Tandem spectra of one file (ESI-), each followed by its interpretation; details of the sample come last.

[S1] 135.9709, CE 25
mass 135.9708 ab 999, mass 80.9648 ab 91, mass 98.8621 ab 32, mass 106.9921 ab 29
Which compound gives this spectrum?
Best ion formula, uncertain: C2H2NO4S-. Confidence 0.90. Retention time: 2327 s.
Annotated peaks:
  m/z 80.9648 HO3S- (C2HNO lost)
  m/z 135.9708 C2H2NO4S- (precursor)

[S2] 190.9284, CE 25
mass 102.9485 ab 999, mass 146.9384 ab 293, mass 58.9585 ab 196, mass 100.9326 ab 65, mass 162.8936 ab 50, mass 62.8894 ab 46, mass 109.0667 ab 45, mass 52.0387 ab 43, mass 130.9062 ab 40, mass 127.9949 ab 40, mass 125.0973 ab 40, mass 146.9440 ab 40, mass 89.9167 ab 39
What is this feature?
Likely inorganic or metal-containing ion. Confidence 0.80. Retention time: 2334 s.

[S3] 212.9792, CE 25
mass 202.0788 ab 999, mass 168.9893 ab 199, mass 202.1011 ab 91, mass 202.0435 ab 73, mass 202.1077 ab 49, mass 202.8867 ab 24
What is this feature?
The ion is C4F7O2-. Some main peaks are unassigned, so the spectrum may be mixed. Retention time: 2343 s.

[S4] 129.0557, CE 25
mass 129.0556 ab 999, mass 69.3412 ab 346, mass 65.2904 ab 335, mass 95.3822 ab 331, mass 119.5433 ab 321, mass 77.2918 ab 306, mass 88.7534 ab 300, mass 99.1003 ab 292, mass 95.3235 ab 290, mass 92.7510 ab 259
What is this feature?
The ion is C6H9O3-. This scan alone may not settle the call. Some main peaks are unassigned, so the spectrum may be mixed. Retention time: 2351 s.

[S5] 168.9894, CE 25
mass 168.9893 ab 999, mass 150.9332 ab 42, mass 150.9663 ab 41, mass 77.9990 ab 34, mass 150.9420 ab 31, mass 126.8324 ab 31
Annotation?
Likely inorganic or metal-containing ion. Confidence 0.65. Retention time: 2352 s.

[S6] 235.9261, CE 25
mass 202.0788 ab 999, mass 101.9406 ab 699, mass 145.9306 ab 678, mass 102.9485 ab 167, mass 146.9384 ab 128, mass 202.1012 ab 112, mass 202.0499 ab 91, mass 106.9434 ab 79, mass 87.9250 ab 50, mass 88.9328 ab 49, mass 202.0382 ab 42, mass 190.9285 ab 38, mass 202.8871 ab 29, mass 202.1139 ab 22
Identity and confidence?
Likely inorganic or metal-containing ion. Confidence 0.80. Retention time: 2352 s.

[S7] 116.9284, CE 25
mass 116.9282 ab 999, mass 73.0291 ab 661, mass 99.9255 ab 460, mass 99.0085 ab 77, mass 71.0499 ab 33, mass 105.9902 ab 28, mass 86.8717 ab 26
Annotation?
Formula: undetermined. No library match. Retention time: 2353 s.

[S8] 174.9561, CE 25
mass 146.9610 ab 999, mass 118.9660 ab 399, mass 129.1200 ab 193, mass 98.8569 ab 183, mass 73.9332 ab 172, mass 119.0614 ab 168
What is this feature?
Likely inorganic or metal-containing ion. Confidence 0.65. Retention time: 2353 s.

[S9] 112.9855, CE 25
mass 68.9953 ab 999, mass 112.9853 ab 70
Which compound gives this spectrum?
Tentatively Trifluoroacetic acid, O=C(O)C(F)(F)F (C2HF3O2, [M-H]-). Likely class: Carboxylic acids and derivatives. Confidence 0.66. Retention time: 2359 s.
Possible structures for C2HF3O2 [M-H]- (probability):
  Trifluoroacetic acid, O=C(O)C(F)(F)F 0.66
  2,2-difluoro-2-hydroxyacetyl fluoride, O=C(F)C(O)(F)F 0.06
  difluoromethyl carbonofluoridate, O=C(F)OC(F)F 0.03
  something else 0.25
Annotated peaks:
  m/z 68.9953 CF3- (CO2 lost)
  m/z 112.9853 C2F3O2- (precursor)

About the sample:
Sample origin: Homo sapiens
Acquired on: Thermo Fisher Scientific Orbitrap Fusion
Preparation in this study: Milk and stool extracted with ice-cold methanol (stool in methanol:water 1:1, bead-beaten), diluted 1:10; reversed-phase Luna C18 LC, Orbitrap Fusion, positive and negative mode, 120,000 resolution.
Clinical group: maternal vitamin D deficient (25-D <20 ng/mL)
Material: infant stool
Extract: methanol
Sample: chromatography: Reversed phase; Phenomenex Luna C18 (100 mm x 1 mm, 3-micron, 100 angstrom Pore); sample source: Infant Stool MS Ionization
Dataset: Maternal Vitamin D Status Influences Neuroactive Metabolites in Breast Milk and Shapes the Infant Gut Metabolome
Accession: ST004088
